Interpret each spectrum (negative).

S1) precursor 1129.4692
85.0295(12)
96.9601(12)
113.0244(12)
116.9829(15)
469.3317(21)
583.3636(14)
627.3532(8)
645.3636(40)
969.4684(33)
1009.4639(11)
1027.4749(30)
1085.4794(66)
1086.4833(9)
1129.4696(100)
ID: Mass differences fit CO2 to 1085.4794. Fragments with one fitting formula: 113.0244 C5H5O3-, 85.0295 C4H5O2-. No formula scored well. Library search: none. Energy setting: 27.5.

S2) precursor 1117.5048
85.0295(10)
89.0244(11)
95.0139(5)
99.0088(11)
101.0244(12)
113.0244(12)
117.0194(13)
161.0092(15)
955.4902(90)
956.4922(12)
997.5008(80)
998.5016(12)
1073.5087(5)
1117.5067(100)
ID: Fragments with one fitting formula: 117.0194 C4H5O4-, 113.0244 C5H5O3-, 101.0244 C4H5O3-, 99.0088 C4H3O3-, 95.0139 C5H3O2-, 89.0244 C3H5O3-, 85.0295 C4H5O2-. No formula scored well. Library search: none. Energy setting: 27.5.

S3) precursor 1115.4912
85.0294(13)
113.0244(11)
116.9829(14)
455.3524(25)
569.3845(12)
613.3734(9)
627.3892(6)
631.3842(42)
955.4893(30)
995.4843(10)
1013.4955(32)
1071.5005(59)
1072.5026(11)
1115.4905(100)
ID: Ion formula probably C53H79O25-. Energy setting: 27.5.

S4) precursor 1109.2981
151.0036(15)
160.0164(10)
161.0244(5) "C9H5O3-"
175.0399(7) "C10H7O3-"
199.0400(5) "C12H7O3-"
243.0294(5) "C13H7O5-"
255.0295(4)
271.0244(67)
299.0193(100)
300.0266(27)
301.0349(38)
801.1876(14) "C37H37O20-"
933.2509(7)
1109.2976(81) "C49H57O29- precursor"
ID: Ion C49H57O29-, likely [M-H]- of C49H58O29; structure open. Likely class: Flavonoids. (p = 0.88). Energy setting: 27.5.

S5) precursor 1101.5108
83.0138(2) "C4H3O2-"
85.0295(5) "C4H5O2-"
89.0243(3) "C3H5O3-"
95.0138(2) "C5H3O2-"
99.0088(3) "C4H3O3-"
111.0088(3) "C5H3O3-"
113.0244(4) "C5H5O3-"
139.0035(2)
469.3315(9)
565.3526(3)
583.3631(4)
715.4042(2)
777.4059(16) "C41H61O14-"
1101.5110(100) "C53H81O24- precursor"
ID: Ion C53H81O24-, likely [M-H]- of C53H82O24; structure open. (p = 0.96). Energy setting: 27.5.
Structure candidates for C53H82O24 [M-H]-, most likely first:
  CC1(C)CCC2(C(=O)O)CCC3(C)C(=CCC4C5(C)CCC(OC6OC(C(=O)O)C(OC7OCC(O)C(O)C7O)C(OC7OC(COC8OC(CO)C(O)C(O)C8O)C(O)C(O)C7O)C6O)C(C)(C=O)C5CCC43C)C2C1: 12%
  CC1(C)CCC2(C(=O)OC3OC(COC4OC(CO)C(O)C(O)C4O)C(O)C(O)C3O)CCC3(C)C(=CC(=O)C4C5(C)CCC(OC6OC(C(=O)O)C(OC7OCC(O)C(O)C7O)C(O)C6O)C(C)(C)C5CCC43C)C2C1: 12%
  CC1(C)CCC2(C(=O)OC3OC(CO)C(OC4OC(CO)C(O)C(O)C4O)C(O)C3O)CCC3(C)C(=CCC4C5(C)CCC(OC6OC(C(=O)O)C(O)C(OC7OCC(O)C(O)C7O)C6O)C(C)(C=O)C5CCC43C)C2C1 (in silico): 5%
  something else: 71%

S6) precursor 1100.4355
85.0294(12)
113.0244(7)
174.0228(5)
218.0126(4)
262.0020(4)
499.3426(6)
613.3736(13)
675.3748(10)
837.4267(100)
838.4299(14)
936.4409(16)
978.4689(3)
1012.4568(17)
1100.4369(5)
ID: Fragments with one fitting formula: 113.0244 C5H5O3-, 85.0294 C4H5O2-. No formula scored well. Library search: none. Energy setting: 27.5.

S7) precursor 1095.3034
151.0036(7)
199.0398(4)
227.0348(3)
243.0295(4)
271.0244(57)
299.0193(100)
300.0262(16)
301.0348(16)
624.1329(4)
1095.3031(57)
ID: Ion C45H59O31-, likely [M-H]- of C45H60O31; structure open. Energy setting: 27.5.

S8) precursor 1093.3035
132.0216(11)
151.0036(5)
160.0164(29)
175.0398(21) "C10H7O3-"
227.0348(7) "C13H7O4-"
255.0296(30)
283.0245(32)
284.0321(24)
285.0400(100)
591.1351(10)
609.1453(9) "C27H29O16-"
785.1924(50) "C37H37O19-"
899.2454(6)
1093.3030(25) "C49H57O28- precursor"
ID: Ion C49H57O28-, likely [M-H]- of C49H58O28; structure open. Likely class: Flavonoids. (p = 0.89). Energy setting: 27.5.
Structure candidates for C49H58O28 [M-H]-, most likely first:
  COc1cc(C=CC(=O)OC2C(OC3C(Oc4cc(O)c5c(=O)c(OC6OC(COC7OC(C)C(O)C(O)C7O)C(O)C(O)C6O)c(-c6ccc(O)cc6)oc5c4)OC(CO)C(O)C3O)OC(CO)C(O)C2O)ccc1O: 7%
  COc1cc(C=CC(=O)OC2C(Oc3cc(O)c4c(=O)c(OC5OC(COC6OC(C)C(O)C(O)C6O)C(OC6OC(CO)C(O)C(O)C6O)C(O)C5O)c(-c5ccc(O)cc5)oc4c3)OC(CO)C(O)C2O)ccc1O: 4%
  something else: 89%

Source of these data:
Organism listed for the study: Bassia scoparia
MS platform: Q Exactive
Study: Reference metabolome of Bassia scoparia, several tissues, redundant spectra removed
